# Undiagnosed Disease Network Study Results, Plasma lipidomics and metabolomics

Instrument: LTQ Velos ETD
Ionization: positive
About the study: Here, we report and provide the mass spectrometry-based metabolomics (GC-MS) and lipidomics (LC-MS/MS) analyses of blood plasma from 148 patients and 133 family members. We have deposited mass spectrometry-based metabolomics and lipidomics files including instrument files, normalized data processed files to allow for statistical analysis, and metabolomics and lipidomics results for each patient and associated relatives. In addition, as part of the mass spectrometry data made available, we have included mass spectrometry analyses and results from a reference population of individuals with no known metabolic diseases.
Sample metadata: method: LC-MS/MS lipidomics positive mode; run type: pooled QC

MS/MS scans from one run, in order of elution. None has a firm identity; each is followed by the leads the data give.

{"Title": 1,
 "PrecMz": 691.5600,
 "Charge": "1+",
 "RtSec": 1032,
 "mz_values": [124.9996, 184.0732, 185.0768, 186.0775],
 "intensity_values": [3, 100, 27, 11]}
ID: Reads as inorganic or metal-containing ion. This scan alone may not settle the call. (p = 0.71)

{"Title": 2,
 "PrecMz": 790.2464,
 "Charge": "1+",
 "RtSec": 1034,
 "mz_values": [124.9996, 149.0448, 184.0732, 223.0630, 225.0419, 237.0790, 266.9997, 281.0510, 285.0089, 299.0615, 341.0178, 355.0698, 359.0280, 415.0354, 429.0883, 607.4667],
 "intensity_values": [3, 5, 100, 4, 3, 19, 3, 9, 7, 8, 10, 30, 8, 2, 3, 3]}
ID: Reads as siloxane background ion. (p = 0.95)

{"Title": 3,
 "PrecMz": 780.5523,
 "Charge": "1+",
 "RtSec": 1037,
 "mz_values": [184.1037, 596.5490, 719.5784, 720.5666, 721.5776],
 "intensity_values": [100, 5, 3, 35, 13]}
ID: Ion formula probably C44H79NO8P+. Much of the strong signal is not assigned to this ion.

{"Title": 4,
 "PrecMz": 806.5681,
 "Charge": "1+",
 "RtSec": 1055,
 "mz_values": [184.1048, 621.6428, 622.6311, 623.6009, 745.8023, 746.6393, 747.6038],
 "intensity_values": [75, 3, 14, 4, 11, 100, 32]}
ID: Ion formula probably C46H81NO8P+. This scan alone may not settle the call. Much of the strong signal is not assigned to this ion.

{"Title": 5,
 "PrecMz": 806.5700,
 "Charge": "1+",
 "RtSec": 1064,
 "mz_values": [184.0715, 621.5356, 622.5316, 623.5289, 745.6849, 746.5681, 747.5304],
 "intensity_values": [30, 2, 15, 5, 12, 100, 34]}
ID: Ion formula probably C46H81NO8P+.

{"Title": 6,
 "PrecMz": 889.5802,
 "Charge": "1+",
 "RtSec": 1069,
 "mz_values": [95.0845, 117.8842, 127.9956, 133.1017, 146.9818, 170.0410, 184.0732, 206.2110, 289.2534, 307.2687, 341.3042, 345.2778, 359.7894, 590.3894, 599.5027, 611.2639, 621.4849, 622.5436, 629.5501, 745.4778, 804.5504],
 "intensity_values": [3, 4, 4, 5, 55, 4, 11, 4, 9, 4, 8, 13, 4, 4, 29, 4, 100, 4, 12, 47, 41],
 "assignment": ["", "", "", "C10H13+", "", "", "C9H12O4+•", "", "C20H33O+", "", "C21H41O3+", "C23H37O2+", "", "", "C39H67O4+", "", "C34H70O7P+", "", "C41H73O4+", "", "C43H81O11P+•"]}
ID: A weak lead: PI 38:3, C47H85O13P, [M+H]+. This scan alone may not settle the call. (p = 0.68)

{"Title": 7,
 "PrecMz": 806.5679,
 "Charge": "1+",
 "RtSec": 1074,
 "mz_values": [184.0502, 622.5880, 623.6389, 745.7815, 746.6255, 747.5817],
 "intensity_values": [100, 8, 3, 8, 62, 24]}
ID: Ion formula probably C46H81NO8P+. This scan alone may not settle the call. (p = 0.80)

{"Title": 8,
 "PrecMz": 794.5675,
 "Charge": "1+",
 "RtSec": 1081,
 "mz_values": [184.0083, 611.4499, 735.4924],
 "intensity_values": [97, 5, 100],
 "assignment": ["", "", "C42H72O8P+ (C3H9N lost)"]}
ID: Ion formula probably C45H81NO8P+. This scan alone may not settle the call. (p = 0.73)

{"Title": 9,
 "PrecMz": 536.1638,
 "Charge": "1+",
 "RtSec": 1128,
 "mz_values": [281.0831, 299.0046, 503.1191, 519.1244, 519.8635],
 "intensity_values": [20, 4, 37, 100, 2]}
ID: Reads as siloxane background ion. This scan alone may not settle the call. (p = 0.93)

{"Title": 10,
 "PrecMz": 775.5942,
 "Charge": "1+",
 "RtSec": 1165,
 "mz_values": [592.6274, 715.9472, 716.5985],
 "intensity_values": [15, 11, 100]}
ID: Ion formula probably C42H84N2O8P+. This scan alone may not settle the call.

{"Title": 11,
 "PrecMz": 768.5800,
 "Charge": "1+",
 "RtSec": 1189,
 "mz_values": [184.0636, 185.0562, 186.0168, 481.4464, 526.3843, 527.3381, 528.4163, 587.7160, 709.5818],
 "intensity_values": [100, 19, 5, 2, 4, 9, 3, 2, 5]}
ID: Ion formula probably C44H81NO7P+. What was isolated is the M+2 isotope of that ion. (p = 0.65)

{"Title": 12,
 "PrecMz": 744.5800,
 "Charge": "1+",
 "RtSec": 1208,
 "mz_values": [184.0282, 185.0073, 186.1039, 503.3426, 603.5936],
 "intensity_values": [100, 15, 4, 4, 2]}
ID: Ion formula probably C42H81NO7P+. What was isolated is the M+2 isotope of that ion. (p = 0.62)

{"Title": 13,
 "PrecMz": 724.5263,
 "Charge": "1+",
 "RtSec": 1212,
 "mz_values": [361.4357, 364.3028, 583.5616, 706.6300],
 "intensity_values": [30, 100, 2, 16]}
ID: Ion formula probably C41H75NO7P+. This scan alone may not settle the call.

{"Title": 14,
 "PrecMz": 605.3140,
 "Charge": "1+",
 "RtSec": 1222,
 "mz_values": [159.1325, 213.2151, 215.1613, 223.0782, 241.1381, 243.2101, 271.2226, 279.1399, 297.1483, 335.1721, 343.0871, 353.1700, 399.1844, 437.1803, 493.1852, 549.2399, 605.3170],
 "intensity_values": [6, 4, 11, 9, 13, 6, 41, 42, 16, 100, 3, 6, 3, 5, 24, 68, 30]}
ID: Composition C33H51O6P2+; not identified further. This scan alone may not settle the call.

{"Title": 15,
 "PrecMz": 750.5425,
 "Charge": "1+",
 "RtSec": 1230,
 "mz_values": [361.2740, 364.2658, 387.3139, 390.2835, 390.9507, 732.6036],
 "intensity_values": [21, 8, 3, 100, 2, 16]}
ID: Composition C43H77NO7P+; not identified further. This scan alone may not settle the call.

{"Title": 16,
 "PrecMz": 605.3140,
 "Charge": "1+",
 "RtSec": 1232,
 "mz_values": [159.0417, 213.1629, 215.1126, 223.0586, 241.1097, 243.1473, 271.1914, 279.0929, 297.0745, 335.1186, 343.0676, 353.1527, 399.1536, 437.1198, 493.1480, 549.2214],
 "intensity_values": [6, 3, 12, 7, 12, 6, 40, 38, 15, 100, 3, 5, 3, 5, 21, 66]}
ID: Composition C33H51O6P2+; not identified further. This scan alone may not settle the call.

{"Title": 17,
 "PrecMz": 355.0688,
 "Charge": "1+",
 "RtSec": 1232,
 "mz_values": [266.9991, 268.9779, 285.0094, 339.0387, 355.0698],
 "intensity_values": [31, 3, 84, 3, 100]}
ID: Reads as siloxane background ion. (p = 0.95)

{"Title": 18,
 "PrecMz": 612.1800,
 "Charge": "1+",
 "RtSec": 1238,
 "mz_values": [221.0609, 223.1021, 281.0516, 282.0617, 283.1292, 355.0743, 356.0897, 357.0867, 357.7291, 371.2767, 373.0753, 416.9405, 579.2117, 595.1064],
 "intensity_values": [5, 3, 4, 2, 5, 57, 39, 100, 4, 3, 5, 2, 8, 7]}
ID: Reads as siloxane background ion. This scan alone may not settle the call. (p = 0.93)

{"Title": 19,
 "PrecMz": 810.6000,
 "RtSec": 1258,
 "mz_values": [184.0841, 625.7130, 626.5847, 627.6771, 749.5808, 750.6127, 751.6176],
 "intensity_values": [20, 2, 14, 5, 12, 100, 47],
 "assignment": ["", "", "C42H76NO2+ (C4H9O6P lost)", "", "C45H82O6P+ (CH3NO2 lost)", "", ""]}
ID: Likely the lipid PC 38:4 (C46H84NO8P, [M+H]+). (p = 0.80)

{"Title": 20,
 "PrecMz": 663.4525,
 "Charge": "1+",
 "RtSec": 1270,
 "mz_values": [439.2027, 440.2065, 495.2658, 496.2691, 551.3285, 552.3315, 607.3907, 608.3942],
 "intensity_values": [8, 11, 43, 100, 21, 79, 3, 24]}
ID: Likely Tris(2,4-di-tert-butylphenyl)phosphate, CC(C)(C)c1ccc(OP(=O)(Oc2ccc(C(C)(C)C)cc2C(C)(C)C)Oc2ccc(C(C)(C)C)cc2C(C)(C)C)c(C(C)(C)C)c1 (C42H63O4P, [M+H]+).

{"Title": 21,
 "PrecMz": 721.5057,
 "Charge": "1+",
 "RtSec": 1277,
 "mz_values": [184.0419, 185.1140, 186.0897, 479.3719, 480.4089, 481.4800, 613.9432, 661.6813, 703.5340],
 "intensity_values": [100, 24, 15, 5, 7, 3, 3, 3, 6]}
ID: Ion formula probably C38H73O12+. This scan alone may not settle the call.

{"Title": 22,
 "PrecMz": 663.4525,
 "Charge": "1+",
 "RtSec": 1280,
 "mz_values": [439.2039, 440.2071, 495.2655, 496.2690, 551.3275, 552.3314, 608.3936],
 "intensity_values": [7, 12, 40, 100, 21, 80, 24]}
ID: Likely Tris(2,4-di-tert-butylphenyl)phosphate, CC(C)(C)c1ccc(OP(=O)(Oc2ccc(C(C)(C)C)cc2C(C)(C)C)Oc2ccc(C(C)(C)C)cc2C(C)(C)C)c(C(C)(C)C)c1 (C42H63O4P, [M+H]+).
